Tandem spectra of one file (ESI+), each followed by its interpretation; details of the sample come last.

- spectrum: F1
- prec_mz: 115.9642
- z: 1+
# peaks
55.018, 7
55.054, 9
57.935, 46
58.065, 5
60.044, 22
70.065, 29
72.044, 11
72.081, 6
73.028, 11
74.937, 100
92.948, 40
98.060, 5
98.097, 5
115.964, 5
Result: Probably not a sample metabolite as such: nickel adduct ion, NiC2H4NO+. RT = 8.6 min

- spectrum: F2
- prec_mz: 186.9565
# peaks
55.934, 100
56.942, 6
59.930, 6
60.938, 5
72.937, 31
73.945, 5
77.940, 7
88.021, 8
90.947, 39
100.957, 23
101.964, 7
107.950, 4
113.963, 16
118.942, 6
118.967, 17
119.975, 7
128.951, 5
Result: Likely inorganic or metal-containing ion. RT = 8.6 min

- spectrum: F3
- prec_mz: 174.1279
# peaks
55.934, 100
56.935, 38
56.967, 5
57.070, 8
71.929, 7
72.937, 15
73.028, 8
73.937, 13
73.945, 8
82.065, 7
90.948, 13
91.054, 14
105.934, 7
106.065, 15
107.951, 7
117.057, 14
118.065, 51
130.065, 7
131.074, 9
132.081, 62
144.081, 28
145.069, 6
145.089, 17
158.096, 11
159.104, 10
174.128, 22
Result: C12H16N+; most likely C12H15N as [M+H]+. No structure assigned. RT = 8.7 min.
Annotated peaks: 174.128: precursor; 158.096: C11H12N+ (loss of CH4); 145.089: C10H11N+•; 144.081: C10H10N+ (loss of C2H6); 132.081: C9H10N+ (loss of C3H6); 130.065: C9H8N+ (loss of C3H8); 118.065: C8H8N+ (loss of C4H8); 117.057: C8H7N+•; 106.065: C7H8N+ (loss of C5H8); 91.054: C7H7+ (loss of C5H9N); 82.065: C5H8N+ (loss of C7H8); 57.070: C4H9+ (loss of C8H7N)
Structure candidates for C12H15N [M+H]+, most likely first: 2,2,4-Trimethyl-1,2-dihydroquinoline, CC1=CC(C)(C)Nc2ccccc21 (46%); 2,2,3-trimethyl-1H-quinoline, CC1=Cc2ccccc2NC1(C)C (6%); something else (48%)

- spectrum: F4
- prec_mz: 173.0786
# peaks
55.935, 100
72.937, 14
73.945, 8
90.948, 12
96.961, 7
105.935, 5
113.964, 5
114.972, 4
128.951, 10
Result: Likely inorganic or metal-containing ion. RT = 8.7 min

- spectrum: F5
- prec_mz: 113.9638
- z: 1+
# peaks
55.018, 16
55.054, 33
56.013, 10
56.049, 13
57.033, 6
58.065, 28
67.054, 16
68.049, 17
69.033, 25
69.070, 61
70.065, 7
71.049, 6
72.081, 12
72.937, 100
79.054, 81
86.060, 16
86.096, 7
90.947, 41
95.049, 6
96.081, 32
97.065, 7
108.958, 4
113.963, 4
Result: No formula scored well. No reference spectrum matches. RT = 8.7 min

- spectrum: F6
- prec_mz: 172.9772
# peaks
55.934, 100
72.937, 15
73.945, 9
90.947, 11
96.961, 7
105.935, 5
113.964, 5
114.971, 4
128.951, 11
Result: Likely inorganic or metal-containing ion. RT = 8.7 min

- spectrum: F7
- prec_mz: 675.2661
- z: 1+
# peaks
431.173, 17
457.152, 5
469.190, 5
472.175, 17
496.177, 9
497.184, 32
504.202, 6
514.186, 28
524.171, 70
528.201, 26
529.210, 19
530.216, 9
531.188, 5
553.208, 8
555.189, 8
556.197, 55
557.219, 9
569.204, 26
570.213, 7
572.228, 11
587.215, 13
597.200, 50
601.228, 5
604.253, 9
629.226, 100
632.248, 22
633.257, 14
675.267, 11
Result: Ranked ion formulas (unconfirmed): C35H39N4O10+ (score 0.19, explains 100%). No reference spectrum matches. RT = 8.8 min

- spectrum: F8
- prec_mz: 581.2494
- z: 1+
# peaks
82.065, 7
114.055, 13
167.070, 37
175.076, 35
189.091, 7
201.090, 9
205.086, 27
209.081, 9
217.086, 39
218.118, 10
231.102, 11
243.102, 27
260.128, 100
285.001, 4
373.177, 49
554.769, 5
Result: [M+H]+ of C31H36N2O9; a weak lead is COc1cc2c(cc1C1C(C(=O)N3CCCC3)C(c3cc4c(c(OC)c3OC)OCO4)C1C(=O)N1CCCC1)OCO2 or something close to it. A better scan would help confirm this. RT = 8.8 min.
Annotated peaks: 260.128: C15H18NO3+; 243.102: C15H15O3+; 231.102: C14H15O3+; 217.086: C13H13O3+; 209.081: C11H13O4+; 205.086: C12H13O3+; 201.090: C13H13O2+; 189.091: C12H13O2+; 175.076: C11H11O2+; 167.070: C9H11O3+; 114.055: C5H8NO2+; 82.065: C5H8N+
Structure candidates for C31H36N2O9 [M+H]+, most likely first: COc1cc2c(cc1C1C(C(=O)N3CCCC3)C(c3cc4c(c(OC)c3OC)OCO4)C1C(=O)N1CCCC1)OCO2 (24%); something else (76%)

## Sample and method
Species: Piper
MS platform: Orbitrap ID-X
Preparation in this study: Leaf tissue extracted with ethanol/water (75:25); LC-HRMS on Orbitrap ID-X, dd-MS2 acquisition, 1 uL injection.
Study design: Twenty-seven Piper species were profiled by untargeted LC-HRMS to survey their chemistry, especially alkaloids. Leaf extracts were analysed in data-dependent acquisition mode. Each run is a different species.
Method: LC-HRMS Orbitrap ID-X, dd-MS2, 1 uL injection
Material: leaf
Extract: ethanol/water 75:25
Data set: Piper Plants LC-HRMS Screening
